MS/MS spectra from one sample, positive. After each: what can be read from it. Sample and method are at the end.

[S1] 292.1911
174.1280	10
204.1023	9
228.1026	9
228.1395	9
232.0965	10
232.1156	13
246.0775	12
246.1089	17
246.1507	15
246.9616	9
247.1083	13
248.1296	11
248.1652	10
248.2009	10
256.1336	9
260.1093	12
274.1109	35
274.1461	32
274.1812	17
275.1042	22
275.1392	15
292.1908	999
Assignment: Tentative composition C17H26NO3+. RT 0.7 min.

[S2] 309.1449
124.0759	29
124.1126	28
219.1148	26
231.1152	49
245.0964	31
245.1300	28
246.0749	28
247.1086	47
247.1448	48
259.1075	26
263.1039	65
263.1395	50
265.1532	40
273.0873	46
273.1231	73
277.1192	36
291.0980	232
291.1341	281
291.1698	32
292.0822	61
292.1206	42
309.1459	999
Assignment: Ion formula C15H21N2O5+; adduct and structure open. This scan alone may not settle the call. RT 0.7 min.

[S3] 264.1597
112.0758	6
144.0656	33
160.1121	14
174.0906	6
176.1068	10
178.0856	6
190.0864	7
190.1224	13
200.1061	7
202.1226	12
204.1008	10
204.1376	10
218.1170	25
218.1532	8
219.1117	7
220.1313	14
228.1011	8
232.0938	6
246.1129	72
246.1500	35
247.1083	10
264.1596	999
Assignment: Ion formula C15H22NO3+; adduct and structure open. RT 0.7 min.

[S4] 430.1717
241.0865	215
257.0815	194
259.0948	212
285.0758	201	C16H13O5+
285.1122	196	C17H17O4+
287.0918	209	C16H15O5+
303.0864	368	C16H15O6+
303.1227	219	C17H19O5+
313.1075	277	C18H17O5+
321.0981	252
331.0812	525	C17H15O7+
331.1181	414	C18H19O6+
349.0918	567	C17H17O8+
349.1289	289	C18H21O7+
359.0742	280
359.1160	246
367.1032	384	C17H19O9+
377.0865	707
377.1242	589	C19H21O8+
395.0939	999
395.1372	362
413.1041	414
Assignment: C19H28NO10+; most likely C19H24O10 as [M+NH4]+. No structure assigned. RT 0.8 min.

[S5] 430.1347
241.0855	186	C15H13O3+
243.1014	222	C15H15O3+
285.0761	199	C16H13O5+
285.1119	235	C17H17O4+
303.0865	283	C16H15O6+
303.1227	198	C17H19O5+
305.1022	186	C16H17O6+
313.0699	186	C17H13O6+
313.1073	286
321.0970	230	C16H17O7+
331.0811	451	C17H15O7+
331.1180	386
349.0922	645	C17H17O8+
349.1289	307
359.0752	241	C18H15O8+
359.1132	341
367.1015	409	C17H19O9+
377.0859	679	C18H17O9+
377.1243	556
395.0933	999
395.1376	355
413.1031	479
Assignment: C18H24NO11+; most likely C18H20O11 as [M+NH4]+. No structure assigned. RT 0.7 min.

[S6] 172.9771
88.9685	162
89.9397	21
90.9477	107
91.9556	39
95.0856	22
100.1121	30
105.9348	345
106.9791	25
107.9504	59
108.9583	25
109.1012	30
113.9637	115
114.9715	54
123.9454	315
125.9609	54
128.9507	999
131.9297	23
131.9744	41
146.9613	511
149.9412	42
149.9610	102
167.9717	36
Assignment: Reads as inorganic or metal-containing ion. RT 0.8 min.

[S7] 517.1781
84.0445	634	C4H6NO+
102.0551	294	C4H8NO2+
111.0442	76	C6H7O2+
122.0603	126	C7H8NO+
130.0499	853	C5H8NO3+
147.0765	392	C5H11N2O3+
150.0548	252	C8H8NO2+
168.0657	999	C8H10NO3+
195.0767	281	C9H11N2O3+
196.0607	438	C9H10NO4+
213.0873	526	C9H13N2O4+
214.0710	81	C9H12NO5+
241.0824	482	C10H13N2O5+
242.0647	100
259.0928	560	C10H15N2O6+
276.1196	105	C10H18N3O6+
325.1026	138	C14H17N2O7+
342.1306	166	C14H20N3O7+
453.1636	256
454.1453	231	C19H24N3O10+
471.1740	372
499.1671	182	C20H27N4O11+
Assignment: Tentative composition C20H29N4O12+. RT 1.0 min.

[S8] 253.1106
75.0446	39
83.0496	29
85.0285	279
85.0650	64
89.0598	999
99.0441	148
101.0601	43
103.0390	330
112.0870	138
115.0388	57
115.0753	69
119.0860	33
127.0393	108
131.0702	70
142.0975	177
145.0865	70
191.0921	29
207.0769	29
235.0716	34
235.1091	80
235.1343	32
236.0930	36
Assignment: Fragments with one fitting formula: 142.0975 C6H12N3O+, 131.0702 C6H11O3+, 115.0753 C6H11O2+, 112.0870 C5H10N3+, 103.0390 C4H7O3+, 89.0598 C4H9O2+, 85.0650 C5H9O+. Possible markers: 89.0598 (polyethylene glycol unit). Candidate ion formulas, none certain: C10H21O5S+ 0.16. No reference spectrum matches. RT 0.9 min.

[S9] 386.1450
189.0911	222	C12H13O2+
201.0910	215	C13H13O2+
217.0862	203	C13H13O3+
241.0864	273	C15H13O3+
243.1010	307	C15H15O3+
245.0819	214	C14H13O4+
259.0968	311	C15H15O4+
287.0919	430	C16H15O5+
287.1279	216
305.0668	257
305.1030	711	C16H17O6+
315.0868	338	C17H15O6+
323.0772	219	C15H15O8+
323.1169	494
333.0615	191
333.0980	747	C17H17O7+
333.1338	222
351.0721	394
351.1096	999
368.0993	209
368.1357	215
369.1229	687
Assignment: C17H24NO9+; most likely C17H20O9 as [M+NH4]+. No structure assigned. RT 0.7 min.

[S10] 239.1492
75.0443	64	C3H7O2+
83.0129	28
84.0809	24
89.0598	999	C4H9O2+ (*CCOCCO)
101.0235	28
105.0335	44	C7H5O+
107.0703	22
115.0390	284	C5H7O3+
126.0914	23
129.0547	33
133.0860	439	C6H13O3+ (*CCOCCOCCO)
151.0967	36
163.0755	36
177.1137	34
193.0979	28
221.0928	73
221.1286	89
222.0758	23
Assignment: [M+H]+ of C10H22O6, probably pentaethylene glycol, OCCOCCOCCOCCOCCO. RT 0.7 min.
Chance of each structure for C10H22O6 [M+H]+: pentaethylene glycol, OCCOCCOCCOCCOCCO, p=0.84; other, p=0.16

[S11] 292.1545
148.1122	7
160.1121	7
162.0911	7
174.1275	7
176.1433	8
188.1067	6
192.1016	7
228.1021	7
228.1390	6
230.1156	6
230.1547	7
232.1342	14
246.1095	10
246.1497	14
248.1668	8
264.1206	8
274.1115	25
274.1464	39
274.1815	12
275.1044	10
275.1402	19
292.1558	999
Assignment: Tentative composition C16H22NO4+. This scan alone may not settle the call. RT 0.7 min.

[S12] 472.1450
241.0869	209	C15H13O3+
271.0959	251	C16H15O4+
283.0969	252	C17H15O4+
299.0923	216	C17H15O5+
317.1039	232
327.0860	348	C18H15O6+
327.1230	255	C19H19O5+
329.1017	249	C18H17O6+
345.0965	519	C18H17O7+
355.0857	258
355.1150	284
363.1090	221
373.0905	579
373.1324	371
391.1006	805
401.0784	341
401.1314	360	C17H23NO10+•
409.1124	352	C19H21O10+
419.0925	748
419.1487	339
437.1055	999
455.1191	384	C20H23O12+
Assignment: Ion formula C20H26NO12+; adduct and structure open. RT 0.7 min.

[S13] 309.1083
93.0697	30	C7H9+
95.0494	30	C6H7O+
98.0603	31	C5H8NO+
109.0646	28	C7H9O+
110.0604	33	C6H8NO+
135.0810	27	C9H11O+
175.0752	28	C11H11O2+
202.0865	28	C12H12NO2+
219.1127	36	C12H15N2O2+
220.0968	26	C12H14NO3+
245.0924	29	C13H13N2O3+
247.1083	50	C13H15N2O3+
263.1021	96	C13H15N2O4+
265.1187	67	C13H17N2O4+
265.1561	36
273.1206	41
291.0636	28
291.0984	279	C14H15N2O5+
291.1339	150
292.0875	27
292.1221	51
309.1090	999	C14H17N2O6+ (precursor)
Assignment: C14H17N2O6+; most likely C14H16N2O6 as [M+H]+. No structure assigned. RT 0.9 min.

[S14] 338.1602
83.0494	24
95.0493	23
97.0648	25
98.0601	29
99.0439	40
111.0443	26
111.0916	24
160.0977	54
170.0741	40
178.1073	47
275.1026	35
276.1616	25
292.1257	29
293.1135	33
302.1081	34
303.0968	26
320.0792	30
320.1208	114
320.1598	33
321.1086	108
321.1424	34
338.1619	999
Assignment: Tentative composition C17H24NO6+. RT 1.0 min.

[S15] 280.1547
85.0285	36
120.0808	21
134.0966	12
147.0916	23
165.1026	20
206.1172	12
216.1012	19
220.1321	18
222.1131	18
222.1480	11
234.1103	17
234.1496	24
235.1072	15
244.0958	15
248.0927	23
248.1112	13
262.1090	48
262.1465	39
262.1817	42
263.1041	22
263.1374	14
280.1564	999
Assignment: Losses from the precursor: CH2O2 to 234.1496, C6H10O4 to 134.0966. Fragments with one fitting formula: 147.0916 C9H11N2+, 134.0966 C9H12N+, 120.0808 C8H10N+, 85.0285 C4H5O2+. Possible markers: 120.0808 (phenylalanine immonium). Formula: undetermined. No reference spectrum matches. RT 0.7 min.

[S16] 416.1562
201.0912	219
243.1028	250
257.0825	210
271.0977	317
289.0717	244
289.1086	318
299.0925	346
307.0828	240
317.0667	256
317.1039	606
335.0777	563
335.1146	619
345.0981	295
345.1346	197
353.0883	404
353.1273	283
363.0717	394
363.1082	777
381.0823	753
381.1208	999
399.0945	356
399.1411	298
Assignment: C18H26NO10+; most likely C18H22O10 as [M+NH4]+. No structure assigned. RT 0.8 min.

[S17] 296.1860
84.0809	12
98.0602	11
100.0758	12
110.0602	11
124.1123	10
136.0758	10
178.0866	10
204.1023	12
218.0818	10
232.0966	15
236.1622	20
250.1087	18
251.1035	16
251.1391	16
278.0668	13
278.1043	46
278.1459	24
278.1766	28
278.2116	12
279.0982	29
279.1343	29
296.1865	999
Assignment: Tentative composition C16H26NO4+. RT 0.7 min.

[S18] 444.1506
227.1070	190	C15H15O2+
255.1016	230	C16H15O3+
257.0806	218
271.0966	212	C16H15O4+
283.0970	178	C17H15O4+
299.0920	340	C17H15O5+
301.1082	211	C17H17O5+
317.1023	406	C17H17O6+
327.0867	309	C18H15O6+
345.0973	665	C18H17O7+
345.1345	249
363.0704	260	C17H15O9+
363.1078	682	C18H19O8+
373.0893	410
373.1348	228
381.1218	378
391.0639	194
391.1022	810	C19H19O9+
391.1411	189
409.0740	243
409.1154	999
427.1284	367
Assignment: C19H26NO11+; most likely C19H22O11 as [M+NH4]+. No structure assigned. RT 0.7 min.

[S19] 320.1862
120.0811	6	C8H10N+
176.1074	6	C11H14NO+
176.1435	22	C12H18N+
178.0861	7	C10H12NO2+
202.1231	8	C13H16NO+
206.0502	15
220.1331	10	C13H18NO2+
230.1540	38	C15H20NO+
232.1321	6
246.1490	14	C15H20NO2+
256.1340	6	C16H18NO2+
258.1498	19	C16H20NO2+
274.1465	8
274.1775	9
276.1637	9
284.1352	7
302.1101	11
302.1428	36
302.1773	22
303.0995	10
303.1353	13
320.1862	999	C18H26NO4+ (precursor)
Assignment: Tentative composition C18H26NO4+. RT 0.7 min.

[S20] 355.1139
138.0552	60	C7H8NO2+
152.0709	63	C8H10NO2+
168.0655	72	C8H10NO3+
229.0970	75	C13H13N2O2+
247.1097	106
263.1028	63	C13H15N2O4+
273.0874	59	C14H13N2O4+
275.1036	179	C14H15N2O4+
276.0878	57
291.0975	188	C14H15N2O5+
293.1127	110	C14H17N2O5+
309.1083	220	C14H17N2O6+
310.0934	63
319.0922	297	C15H15N2O6+
319.1276	94
320.0776	91	C15H14NO7+
320.1156	87
337.1035	882	C15H17N2O7+
337.1402	200
338.0880	165	C15H16NO8+
338.1269	159
355.1137	999	C15H19N2O8+ (precursor)
Assignment: C15H19N2O8+; most likely C15H18N2O8 as [M+H]+. No structure assigned. RT 1.0 min.

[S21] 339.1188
124.0759	57	C7H10NO+
138.0549	47	C7H8NO2+
147.0804	50	C10H11O+
232.0977	63	C13H14NO3+
259.1090	42
273.1234	42
275.1024	93	C14H15N2O4+
275.1392	50
276.0879	59
277.1192	92	C14H17N2O4+
279.0973	58	C13H15N2O5+
293.1142	129	C14H17N2O5+
295.1330	51
303.0975	124	C15H15N2O5+
303.1333	102
304.0843	42
321.0705	66
321.1081	412	C15H17N2O6+
321.1445	193
322.0957	105
322.1364	76
339.1195	999	C15H19N2O7+ (precursor)
Assignment: C15H19N2O7+; most likely C15H18N2O7 as [M+H]+. No structure assigned. RT 1.0 min.

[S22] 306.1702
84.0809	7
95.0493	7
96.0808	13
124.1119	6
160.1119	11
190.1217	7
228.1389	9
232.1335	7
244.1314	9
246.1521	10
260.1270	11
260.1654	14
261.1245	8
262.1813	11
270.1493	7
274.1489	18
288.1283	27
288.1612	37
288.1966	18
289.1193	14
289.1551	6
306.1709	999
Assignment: Ion formula C17H24NO4+; adduct and structure open. This scan alone may not settle the call. RT 0.7 min.

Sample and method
Source given for the study: environmental samples
Acquired on: Q Exactive
Study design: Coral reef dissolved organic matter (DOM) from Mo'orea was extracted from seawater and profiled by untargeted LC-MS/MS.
Method: Q Exactive LC-MS/MS, PPL extract
Setting: coral reef, Mo'orea
Material: seawater DOM (PPL extract)
Data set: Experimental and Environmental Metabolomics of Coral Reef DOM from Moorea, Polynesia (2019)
